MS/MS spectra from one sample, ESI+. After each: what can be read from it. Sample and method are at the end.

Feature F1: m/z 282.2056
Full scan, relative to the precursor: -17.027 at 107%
[57.0708,54] "C4H9+"
[67.0552,20] "C5H7+"
[69.0707,36] "C5H9+"
[71.0863,22] "C5H11+"
[73.0403,100]
[81.0705,40] "C6H9+"
[83.0863,48] "C6H11+"
[95.0861,44] "C7H11+"
[97.1017,24] "C7H13+"
[107.0859,25] "C8H11+"
[109.1013,39] "C8H13+"
[121.1011,30] "C9H13+"
[123.1166,28] "C9H15+"
[153.0543,92] "C8H9O3+"
Which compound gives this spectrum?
Likely formula C16H24O3 ([M+NH4]+, ion C16H28NO3+). Retention 14.6 min. Collision energy 30.

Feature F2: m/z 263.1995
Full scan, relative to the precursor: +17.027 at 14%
[57.0709,100] "C4H9+"
[69.0709,34] "C5H9+"
[83.0862,10] "C6H11+"
[84.9605,13]
[95.0863,16] "C7H11+"
[99.0808,15] "C6H11O+"
[109.1014,12] "C8H13+"
[111.1176,80] "C8H15+"
[112.1209,15]
[151.0750,30] "C9H11O2+"
[174.9008,20]
[192.9102,15]
[207.1382,13] "C13H19O2+ (loss of C4H8)"
[263.2029,42] "C17H27O2+ (precursor)"
Best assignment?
Likely formula C17H26O2 ([M+H]+, ion C17H27O2+). Retention 14.7 min. Collision energy 30.

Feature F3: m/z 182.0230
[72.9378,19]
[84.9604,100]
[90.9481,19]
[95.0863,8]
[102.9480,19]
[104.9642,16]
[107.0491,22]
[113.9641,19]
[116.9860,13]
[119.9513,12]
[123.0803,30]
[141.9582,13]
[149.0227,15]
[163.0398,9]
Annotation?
Likely inorganic or metal-containing ion. Retention 15.2 min. Collision energy 30.

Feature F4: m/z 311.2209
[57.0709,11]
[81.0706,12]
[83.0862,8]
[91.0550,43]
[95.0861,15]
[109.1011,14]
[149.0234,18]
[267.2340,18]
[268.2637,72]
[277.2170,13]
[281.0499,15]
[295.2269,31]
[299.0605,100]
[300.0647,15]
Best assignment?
Small ions: 109.1011 C8H13+, 95.0861 C7H11+, 91.0550 C7H7+, 83.0862 C6H11+, 81.0706 C6H9+. Often a marker: 91.0550 (benzyl or tropylium); isomers are possible. No confident formula. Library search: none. Retention 15.2 min. Collision energy 30.

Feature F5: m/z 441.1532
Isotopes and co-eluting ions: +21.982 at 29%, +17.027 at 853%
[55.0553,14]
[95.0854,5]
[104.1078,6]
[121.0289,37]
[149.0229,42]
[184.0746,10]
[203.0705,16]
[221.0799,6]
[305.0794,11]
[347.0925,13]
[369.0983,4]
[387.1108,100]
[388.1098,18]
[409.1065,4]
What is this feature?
Tentative composition C24H25O8+. This ion alone may not settle the call. Retention 15.5 min. Collision energy 30.

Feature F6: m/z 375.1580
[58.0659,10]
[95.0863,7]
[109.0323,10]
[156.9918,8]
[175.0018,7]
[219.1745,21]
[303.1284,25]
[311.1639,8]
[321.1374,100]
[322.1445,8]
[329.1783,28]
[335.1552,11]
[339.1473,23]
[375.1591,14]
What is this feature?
Small ions: 95.0863 C7H11+. No confident formula. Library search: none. Retention 15.9 min. Collision energy 30.

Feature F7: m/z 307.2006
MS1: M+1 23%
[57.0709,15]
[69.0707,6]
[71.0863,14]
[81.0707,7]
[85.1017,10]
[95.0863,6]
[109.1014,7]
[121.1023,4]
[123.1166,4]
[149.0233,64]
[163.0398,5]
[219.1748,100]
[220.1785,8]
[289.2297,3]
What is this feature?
Tentative formulas, best first: C17H27N2O3+ (70% of fragment height). The first would be C17H26N2O3 as [M+H]+. If C17H27N2O3+: main product ions: 219.1748 C15H23O+, 163.0398 C9H7O3+, 149.0233 C8H5O3+, 123.1166 C9H15+, 121.1023 C9H13+, 109.1014 C8H13+, 95.0863 C7H11+, 85.1017 C6H13+, 81.0707 C6H9+, 71.0863 C5H11+, 69.0707 C5H9+, 57.0709 C4H9+. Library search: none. Retention 16.3 min. Collision energy 30.

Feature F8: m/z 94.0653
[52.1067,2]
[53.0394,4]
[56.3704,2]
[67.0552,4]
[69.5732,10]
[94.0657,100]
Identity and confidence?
Ion formula C6H8N+; adduct and structure open. Retention 17.6 min. Collision energy 30.

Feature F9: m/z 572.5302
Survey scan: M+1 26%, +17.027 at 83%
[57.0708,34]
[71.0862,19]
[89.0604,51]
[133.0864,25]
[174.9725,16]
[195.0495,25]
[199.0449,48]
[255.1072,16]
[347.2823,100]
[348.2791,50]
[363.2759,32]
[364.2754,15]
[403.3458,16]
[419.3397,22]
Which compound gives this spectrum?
Small ions: 133.0864 C6H13O3+, 89.0604 C4H9O2+, 71.0862 C5H11+. Often a marker: 133.0864 (polyethylene glycol unit), 89.0604 (polyethylene glycol unit); isomers are possible. No confident formula. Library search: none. Retention 17.9 min. Collision energy 30.

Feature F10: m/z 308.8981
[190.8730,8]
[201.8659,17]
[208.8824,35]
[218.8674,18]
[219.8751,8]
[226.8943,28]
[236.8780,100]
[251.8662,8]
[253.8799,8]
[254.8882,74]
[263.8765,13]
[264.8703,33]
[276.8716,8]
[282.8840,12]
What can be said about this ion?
Likely inorganic or metal-containing ion. Retention 20.3 min. Collision energy 30.

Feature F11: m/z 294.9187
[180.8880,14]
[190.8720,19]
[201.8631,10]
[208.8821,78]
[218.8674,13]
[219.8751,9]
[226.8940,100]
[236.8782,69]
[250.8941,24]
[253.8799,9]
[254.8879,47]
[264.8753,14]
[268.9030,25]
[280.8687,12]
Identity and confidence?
Likely inorganic or metal-containing ion. Retention 20.4 min. Collision energy 30.

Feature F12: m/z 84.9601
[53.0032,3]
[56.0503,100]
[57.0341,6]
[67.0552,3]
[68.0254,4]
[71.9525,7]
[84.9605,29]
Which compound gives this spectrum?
No confident formula. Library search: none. Retention 21.9 min. Collision energy 30.

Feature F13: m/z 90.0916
[55.0552,3]
[58.0294,3]
[60.0451,7] "C2H6NO+ (loss of C2H6)"
[70.0657,6]
[71.0693,13]
[71.9299,3]
[72.0817,100] "C4H10N+ (loss of H2O)"
[72.9379,8]
[90.0921,57] "C4H12NO+ (precursor)"
Annotation?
Likely formula C4H11NO ([M+H]+, ion C4H12NO+). Retention 23.2 min. Collision energy 30.
Candidates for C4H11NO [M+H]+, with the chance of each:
- 0.29 Dimethylethanolamine, CN(C)CCO
- 0.04 2-(ethylamino)ethanol, CCNCCO
- 0.67 something else

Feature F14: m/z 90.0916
[55.9354,3]
[60.0451,8] "C2H6NO+ (loss of C2H6)"
[70.0657,6]
[71.0692,17]
[71.9299,3]
[72.0817,100] "C4H10N+ (loss of H2O)"
[72.9379,13]
[90.0921,70] "C4H12NO+ (precursor)"
What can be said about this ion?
Likely formula C4H11NO ([M+H]+, ion C4H12NO+). Retention 24.9 min. Collision energy 30.
Candidates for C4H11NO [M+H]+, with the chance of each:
- 0.28 Dimethylethanolamine, CN(C)CCO
- 0.04 2-(ethylamino)ethanol, CCNCCO
- 0.68 something else

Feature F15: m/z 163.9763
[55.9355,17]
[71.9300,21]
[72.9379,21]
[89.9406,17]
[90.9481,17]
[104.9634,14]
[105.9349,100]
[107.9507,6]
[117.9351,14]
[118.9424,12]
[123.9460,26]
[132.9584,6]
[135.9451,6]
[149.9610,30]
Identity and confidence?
Likely inorganic or metal-containing ion. Retention 30.0 min. Collision energy 30.

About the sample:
Organism: Homo sapiens
MS platform: Agilent 6545 QTOF
Genotype: control (empty vector)
Extract: 80% methanol
Material: breast cancer cells
Strain: MDA-MB-231
Sample: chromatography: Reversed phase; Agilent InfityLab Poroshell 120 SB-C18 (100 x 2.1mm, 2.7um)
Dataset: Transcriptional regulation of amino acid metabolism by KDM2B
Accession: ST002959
